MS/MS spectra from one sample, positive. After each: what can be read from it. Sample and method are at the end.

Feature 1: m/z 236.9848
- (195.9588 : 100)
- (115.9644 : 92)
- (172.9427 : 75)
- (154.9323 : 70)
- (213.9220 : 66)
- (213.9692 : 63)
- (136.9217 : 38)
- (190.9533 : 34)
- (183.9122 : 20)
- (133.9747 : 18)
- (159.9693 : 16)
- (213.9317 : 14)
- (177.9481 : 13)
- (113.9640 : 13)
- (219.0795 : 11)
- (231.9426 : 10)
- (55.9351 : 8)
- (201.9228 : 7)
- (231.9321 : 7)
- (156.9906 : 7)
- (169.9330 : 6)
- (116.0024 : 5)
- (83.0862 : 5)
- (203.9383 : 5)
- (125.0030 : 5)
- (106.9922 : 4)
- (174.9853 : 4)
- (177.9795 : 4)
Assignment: Likely inorganic or metal-containing ion. Eluted at 5.7 min.

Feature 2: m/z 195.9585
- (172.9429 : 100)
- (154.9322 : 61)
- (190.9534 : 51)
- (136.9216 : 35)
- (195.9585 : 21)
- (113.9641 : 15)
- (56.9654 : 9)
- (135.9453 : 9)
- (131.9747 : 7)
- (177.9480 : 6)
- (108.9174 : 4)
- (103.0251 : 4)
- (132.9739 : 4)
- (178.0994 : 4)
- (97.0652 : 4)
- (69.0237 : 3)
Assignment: Likely inorganic or metal-containing ion. Eluted at 5.7 min.

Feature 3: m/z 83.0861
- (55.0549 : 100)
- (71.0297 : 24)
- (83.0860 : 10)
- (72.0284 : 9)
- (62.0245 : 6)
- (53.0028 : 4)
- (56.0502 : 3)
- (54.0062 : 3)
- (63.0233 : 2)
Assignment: Losses from the precursor: C2H4 to 55.0549. Fragments with one fitting formula: 55.0549 C4H7+. Formula: undetermined. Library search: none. Eluted at 5.7 min.

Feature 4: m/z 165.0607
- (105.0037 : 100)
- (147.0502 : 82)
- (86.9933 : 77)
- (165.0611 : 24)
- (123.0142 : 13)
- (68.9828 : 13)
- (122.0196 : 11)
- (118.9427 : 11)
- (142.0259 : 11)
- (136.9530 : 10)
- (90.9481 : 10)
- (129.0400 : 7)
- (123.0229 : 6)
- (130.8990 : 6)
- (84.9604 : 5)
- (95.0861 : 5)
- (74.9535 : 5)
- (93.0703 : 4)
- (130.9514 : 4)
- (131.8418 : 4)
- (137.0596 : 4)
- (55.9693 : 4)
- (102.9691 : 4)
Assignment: Losses from the precursor: H2O to 147.0502, C3H6 to 123.0142. Formula: undetermined. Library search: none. Eluted at 5.6 min.

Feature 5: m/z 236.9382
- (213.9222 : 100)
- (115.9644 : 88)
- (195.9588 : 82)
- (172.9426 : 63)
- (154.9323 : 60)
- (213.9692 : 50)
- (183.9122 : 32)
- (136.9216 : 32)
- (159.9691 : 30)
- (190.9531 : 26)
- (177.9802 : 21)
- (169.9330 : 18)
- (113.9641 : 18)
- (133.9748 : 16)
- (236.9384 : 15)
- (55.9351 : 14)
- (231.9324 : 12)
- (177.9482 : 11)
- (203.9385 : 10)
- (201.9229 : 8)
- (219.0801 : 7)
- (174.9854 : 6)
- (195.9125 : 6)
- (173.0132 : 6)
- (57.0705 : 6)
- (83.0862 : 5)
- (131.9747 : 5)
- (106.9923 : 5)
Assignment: Likely inorganic or metal-containing ion. Eluted at 5.6 min.

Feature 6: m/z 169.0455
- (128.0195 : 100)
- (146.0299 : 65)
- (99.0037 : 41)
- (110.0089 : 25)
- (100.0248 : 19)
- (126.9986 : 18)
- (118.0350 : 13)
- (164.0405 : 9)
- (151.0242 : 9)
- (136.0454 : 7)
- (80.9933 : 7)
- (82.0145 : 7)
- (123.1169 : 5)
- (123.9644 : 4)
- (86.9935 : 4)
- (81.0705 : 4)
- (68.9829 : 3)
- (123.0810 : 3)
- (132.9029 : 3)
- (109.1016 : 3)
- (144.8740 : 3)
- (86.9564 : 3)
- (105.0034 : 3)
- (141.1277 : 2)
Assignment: Probably not a sample metabolite as such: magnesium adduct ion, MgC5H9N2O3+. This scan alone may not settle the call. Eluted at 5.6 min.

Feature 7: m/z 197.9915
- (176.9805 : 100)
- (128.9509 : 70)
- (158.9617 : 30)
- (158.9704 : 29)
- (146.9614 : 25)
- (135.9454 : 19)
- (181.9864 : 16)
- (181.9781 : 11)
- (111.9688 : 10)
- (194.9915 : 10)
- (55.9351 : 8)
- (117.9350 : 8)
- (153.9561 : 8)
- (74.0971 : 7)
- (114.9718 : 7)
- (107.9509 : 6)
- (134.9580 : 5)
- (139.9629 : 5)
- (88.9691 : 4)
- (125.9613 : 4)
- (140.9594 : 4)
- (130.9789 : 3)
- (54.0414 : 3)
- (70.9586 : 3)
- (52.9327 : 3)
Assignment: Likely inorganic or metal-containing ion. Eluted at 5.6 min.

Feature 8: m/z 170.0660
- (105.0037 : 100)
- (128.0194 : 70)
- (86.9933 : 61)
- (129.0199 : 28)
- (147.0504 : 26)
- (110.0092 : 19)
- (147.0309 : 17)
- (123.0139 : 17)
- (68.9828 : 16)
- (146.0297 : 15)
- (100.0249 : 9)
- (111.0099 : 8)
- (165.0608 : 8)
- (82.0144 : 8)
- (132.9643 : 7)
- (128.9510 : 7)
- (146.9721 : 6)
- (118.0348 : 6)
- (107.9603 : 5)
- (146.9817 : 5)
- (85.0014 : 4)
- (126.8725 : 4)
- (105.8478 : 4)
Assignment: Probably not a sample metabolite as such: magnesium adduct ion, MgC6H12NO3+. Eluted at 5.7 min.

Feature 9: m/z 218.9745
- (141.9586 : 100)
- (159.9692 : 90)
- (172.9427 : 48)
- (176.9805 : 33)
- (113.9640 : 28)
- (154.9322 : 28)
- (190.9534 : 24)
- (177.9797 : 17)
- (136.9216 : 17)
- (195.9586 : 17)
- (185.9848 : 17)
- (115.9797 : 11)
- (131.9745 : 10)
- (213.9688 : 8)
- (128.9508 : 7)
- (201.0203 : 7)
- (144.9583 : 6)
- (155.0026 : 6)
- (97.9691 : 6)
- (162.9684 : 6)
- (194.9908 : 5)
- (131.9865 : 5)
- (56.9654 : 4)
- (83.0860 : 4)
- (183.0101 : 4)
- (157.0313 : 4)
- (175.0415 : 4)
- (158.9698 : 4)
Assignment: Likely inorganic or metal-containing ion. Eluted at 5.6 min.

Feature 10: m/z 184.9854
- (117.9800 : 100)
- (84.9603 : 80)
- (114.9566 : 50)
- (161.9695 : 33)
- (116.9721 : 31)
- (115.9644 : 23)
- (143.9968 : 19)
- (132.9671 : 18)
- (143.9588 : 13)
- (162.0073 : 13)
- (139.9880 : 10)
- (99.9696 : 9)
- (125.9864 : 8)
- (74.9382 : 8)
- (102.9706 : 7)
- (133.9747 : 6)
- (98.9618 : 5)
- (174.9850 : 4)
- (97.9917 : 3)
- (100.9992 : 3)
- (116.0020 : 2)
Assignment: Likely inorganic or metal-containing ion. Eluted at 5.6 min.

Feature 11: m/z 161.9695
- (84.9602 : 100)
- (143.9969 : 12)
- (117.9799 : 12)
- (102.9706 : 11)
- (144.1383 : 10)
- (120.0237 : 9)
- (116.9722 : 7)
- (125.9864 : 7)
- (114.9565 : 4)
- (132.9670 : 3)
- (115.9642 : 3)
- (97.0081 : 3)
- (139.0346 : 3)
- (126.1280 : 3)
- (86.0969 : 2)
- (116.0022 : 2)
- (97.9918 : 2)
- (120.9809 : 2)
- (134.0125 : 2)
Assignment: Likely inorganic or metal-containing ion. Eluted at 5.6 min.

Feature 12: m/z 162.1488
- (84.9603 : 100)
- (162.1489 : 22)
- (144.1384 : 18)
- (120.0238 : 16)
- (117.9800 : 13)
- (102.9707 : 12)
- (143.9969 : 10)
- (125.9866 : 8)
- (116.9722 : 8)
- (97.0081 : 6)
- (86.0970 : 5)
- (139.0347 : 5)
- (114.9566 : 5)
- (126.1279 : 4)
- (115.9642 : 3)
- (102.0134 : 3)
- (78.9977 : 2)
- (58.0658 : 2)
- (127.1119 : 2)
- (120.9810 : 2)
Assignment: Ion formula probably C8H20NO2+. Much of the strong signal is not assigned to this ion. Eluted at 5.7 min.

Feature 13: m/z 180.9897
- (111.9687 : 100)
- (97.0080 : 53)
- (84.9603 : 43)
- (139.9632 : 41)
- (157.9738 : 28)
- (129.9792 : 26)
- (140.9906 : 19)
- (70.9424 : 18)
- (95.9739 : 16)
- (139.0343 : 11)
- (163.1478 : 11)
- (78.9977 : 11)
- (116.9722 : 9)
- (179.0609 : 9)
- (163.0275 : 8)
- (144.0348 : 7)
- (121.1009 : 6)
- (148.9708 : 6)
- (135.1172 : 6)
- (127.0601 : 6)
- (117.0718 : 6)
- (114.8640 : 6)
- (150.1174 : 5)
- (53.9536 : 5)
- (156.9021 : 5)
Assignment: Likely inorganic or metal-containing ion. Eluted at 5.7 min.

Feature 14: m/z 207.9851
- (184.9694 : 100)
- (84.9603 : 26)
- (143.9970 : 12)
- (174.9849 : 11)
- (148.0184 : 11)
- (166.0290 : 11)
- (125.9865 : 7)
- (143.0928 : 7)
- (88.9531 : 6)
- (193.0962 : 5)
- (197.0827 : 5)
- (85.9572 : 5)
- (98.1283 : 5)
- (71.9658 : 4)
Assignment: Likely inorganic or metal-containing ion. Eluted at 5.6 min.

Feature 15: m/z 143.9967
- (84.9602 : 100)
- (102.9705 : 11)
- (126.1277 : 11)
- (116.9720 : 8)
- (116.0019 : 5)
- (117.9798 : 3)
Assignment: Likely inorganic or metal-containing ion. Eluted at 5.6 min.

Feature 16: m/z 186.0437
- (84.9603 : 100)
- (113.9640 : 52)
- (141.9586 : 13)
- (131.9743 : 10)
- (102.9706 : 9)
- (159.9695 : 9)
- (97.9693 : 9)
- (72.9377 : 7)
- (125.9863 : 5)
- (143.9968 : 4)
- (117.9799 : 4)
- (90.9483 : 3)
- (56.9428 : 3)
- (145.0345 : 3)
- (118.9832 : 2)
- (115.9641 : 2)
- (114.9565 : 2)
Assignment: Likely inorganic or metal-containing ion. Eluted at 5.6 min.

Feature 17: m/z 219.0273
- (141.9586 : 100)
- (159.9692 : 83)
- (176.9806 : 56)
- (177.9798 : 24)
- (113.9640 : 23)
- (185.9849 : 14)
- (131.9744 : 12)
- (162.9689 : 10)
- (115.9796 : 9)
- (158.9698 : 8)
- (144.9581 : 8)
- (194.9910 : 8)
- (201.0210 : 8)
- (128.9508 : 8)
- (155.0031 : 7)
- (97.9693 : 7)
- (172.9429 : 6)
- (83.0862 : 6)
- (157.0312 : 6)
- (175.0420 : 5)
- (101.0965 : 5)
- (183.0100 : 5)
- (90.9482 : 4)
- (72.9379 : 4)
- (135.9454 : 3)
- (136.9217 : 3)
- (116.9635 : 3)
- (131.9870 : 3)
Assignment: Likely inorganic or metal-containing ion. Eluted at 5.6 min.

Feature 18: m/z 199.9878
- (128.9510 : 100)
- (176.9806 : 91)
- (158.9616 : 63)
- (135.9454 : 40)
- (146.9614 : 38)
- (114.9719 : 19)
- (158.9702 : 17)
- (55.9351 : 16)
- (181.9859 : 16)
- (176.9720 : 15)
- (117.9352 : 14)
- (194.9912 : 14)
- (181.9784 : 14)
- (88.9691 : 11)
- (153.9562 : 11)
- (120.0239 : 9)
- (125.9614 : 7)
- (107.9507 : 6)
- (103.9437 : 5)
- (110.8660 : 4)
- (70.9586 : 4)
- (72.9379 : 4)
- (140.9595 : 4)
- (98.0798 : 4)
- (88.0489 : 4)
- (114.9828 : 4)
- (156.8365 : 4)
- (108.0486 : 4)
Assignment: Likely inorganic or metal-containing ion. Eluted at 5.7 min.

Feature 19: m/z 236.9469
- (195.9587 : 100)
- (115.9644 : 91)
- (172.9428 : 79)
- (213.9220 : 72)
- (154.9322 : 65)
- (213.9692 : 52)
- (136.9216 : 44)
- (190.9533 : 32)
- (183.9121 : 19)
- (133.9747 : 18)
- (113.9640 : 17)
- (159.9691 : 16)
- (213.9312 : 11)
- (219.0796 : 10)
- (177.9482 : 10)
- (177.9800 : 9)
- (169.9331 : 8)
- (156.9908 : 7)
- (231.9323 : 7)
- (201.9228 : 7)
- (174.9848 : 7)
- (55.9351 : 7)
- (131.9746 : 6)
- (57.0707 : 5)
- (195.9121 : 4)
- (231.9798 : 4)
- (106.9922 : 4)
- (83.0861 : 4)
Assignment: Likely inorganic or metal-containing ion. Eluted at 5.7 min.

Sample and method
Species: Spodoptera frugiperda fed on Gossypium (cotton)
Mass spectrometer: Q Exactive
Preparation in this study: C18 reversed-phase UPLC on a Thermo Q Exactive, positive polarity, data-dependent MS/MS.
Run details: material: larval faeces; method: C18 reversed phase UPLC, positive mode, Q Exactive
Data set: Massive Cotton pos gutcontent faeces
Repository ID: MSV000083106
